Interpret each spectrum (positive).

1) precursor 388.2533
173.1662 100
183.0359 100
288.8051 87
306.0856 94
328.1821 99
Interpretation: Ion formula probably C16H38NO9+. A better scan would help confirm this. Some main peaks are unassigned, so the spectrum may be mixed. Retention 183 s. CE 50.

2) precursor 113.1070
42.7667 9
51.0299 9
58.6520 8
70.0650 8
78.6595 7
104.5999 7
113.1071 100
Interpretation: Ion formula C6H13N2+; adduct and structure open. A better scan would help confirm this. Retention 183 s. CE 50.

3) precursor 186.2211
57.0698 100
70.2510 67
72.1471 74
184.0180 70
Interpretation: Ion formula C12H28N+; adduct and structure open. A better scan would help confirm this. Some main peaks are unassigned, so the spectrum may be mixed. The spectrum may be mixed. Retention 185 s. CE 50.

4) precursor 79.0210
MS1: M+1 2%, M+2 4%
42.0338 3
46.9949 1
61.0105 10 C2H5S+
62.0184 2
62.9898 1 CH3OS+
63.9977 20
79.0211 100 C2H7OS+ precursor
Interpretation: [M+H]+ of C2H6OS, probably Dimethyl sulfoxide, C[S+](C)[O-]. Retention 185 s. CE 50.
Candidates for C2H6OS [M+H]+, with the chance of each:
0.78 Dimethyl sulfoxide, C[S+](C)[O-]
0.22 not listed

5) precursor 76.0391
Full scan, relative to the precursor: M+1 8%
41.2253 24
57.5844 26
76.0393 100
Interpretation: Ion formula probably C2H6NO2+. A better scan would help confirm this. Retention 183 s. CE 50.

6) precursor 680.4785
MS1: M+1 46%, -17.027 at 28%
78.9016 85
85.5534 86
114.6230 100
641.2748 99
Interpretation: Ion formula probably C42H67NO4P+. Another ion of the same compound would help confirm this. Some main peaks are unassigned, so the spectrum may be mixed. Retention 184 s. CE 50.

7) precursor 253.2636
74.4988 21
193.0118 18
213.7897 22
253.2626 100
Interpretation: Ion formula probably C16H33N2+. A better scan would help confirm this. Retention 185 s. CE 50.

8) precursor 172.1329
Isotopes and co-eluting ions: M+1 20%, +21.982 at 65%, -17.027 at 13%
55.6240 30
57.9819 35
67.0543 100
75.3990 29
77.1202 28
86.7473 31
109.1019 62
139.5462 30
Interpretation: Ion formula C9H18NO2+; adduct and structure open. Some main peaks are unassigned, so the spectrum may be mixed. Retention 183 s. CE 50.

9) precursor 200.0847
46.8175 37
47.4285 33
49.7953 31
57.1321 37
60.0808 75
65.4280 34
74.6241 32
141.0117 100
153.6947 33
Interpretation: Ion formula probably C8H14N3OS+. Some main peaks are unassigned, so the spectrum may be mixed. Retention 184 s. CE 50.

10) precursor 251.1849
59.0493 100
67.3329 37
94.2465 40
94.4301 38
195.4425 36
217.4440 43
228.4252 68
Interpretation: Ion formula C12H27O5+; adduct and structure open. A better scan would help confirm this. Some main peaks are unassigned, so the spectrum may be mixed. Retention 182 s. CE 50.

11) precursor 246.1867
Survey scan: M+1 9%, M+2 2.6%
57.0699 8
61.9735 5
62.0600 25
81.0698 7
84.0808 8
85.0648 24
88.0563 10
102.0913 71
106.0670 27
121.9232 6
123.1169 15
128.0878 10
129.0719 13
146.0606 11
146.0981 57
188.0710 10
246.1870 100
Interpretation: Small ions: 123.1169 C9H15+, 102.0913 C5H12NO+, 85.0648 C5H9O+, 84.0808 C5H10N+, 81.0698 C6H9+, 62.0600 C2H8NO+, 57.0699 C4H9+. No confident formula. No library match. Retention 184 s. CE 50.

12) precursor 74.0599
41.0386 11
46.0651 100 C2H8N+
50.5193 13
57.0698 26
74.0600 38 C3H8NO+ precursor
Interpretation: Ion C3H8NO+, likely [M+H]+ of C3H7NO; structure open. Likely class: Carboxylic acids and derivatives. The spectrum may be mixed. Retention 185 s. CE 50.
Candidates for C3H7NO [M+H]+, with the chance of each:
0.38 Dimethylformamide, CN(C)C=O
0.08 N-Methylacetamide, CNC(C)=O
0.04 Propanamide, CCC(N)=O
0.04 2-methyloxiran-2-amine, CC1(N)CO1
0.46 not listed

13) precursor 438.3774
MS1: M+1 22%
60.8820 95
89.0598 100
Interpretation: Ion formula probably C23H52NO6+. A better scan would help confirm this. Retention 185 s. CE 50.
Candidates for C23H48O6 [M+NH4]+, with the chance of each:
0.10 2-[2-[2-[2-(2-tridecoxyethoxy)ethoxy]ethoxy]ethoxy]ethanol, CCCCCCCCCCCCCOCCOCCOCCOCCOCCO
0.90 not listed

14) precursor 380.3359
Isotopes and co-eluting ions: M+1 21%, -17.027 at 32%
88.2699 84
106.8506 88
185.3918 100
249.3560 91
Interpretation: Ion formula probably C20H46NO5+. A better scan would help confirm this. Some main peaks are unassigned, so the spectrum may be mixed. Retention 185 s. CE 50.

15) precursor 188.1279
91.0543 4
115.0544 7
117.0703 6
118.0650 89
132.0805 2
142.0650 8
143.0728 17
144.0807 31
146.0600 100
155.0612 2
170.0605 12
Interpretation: Ion formula C9H18NO3+; adduct and structure open. A better scan would help confirm this. Some main peaks are unassigned, so the spectrum may be mixed. The spectrum may be mixed. Retention 183 s. CE 50.

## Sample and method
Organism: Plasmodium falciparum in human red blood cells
Instrument: Thermo Orbitrap Exploris 240
Run details: treatment: vehicle (DMSO); time: 8 h; health: infected; material: red blood cells; strain: PfD7-GFP; chromatography: HILIC; Atlantis Premier BEH Z-HILIC (100 x 2.1mm, 1.7um)
Dataset: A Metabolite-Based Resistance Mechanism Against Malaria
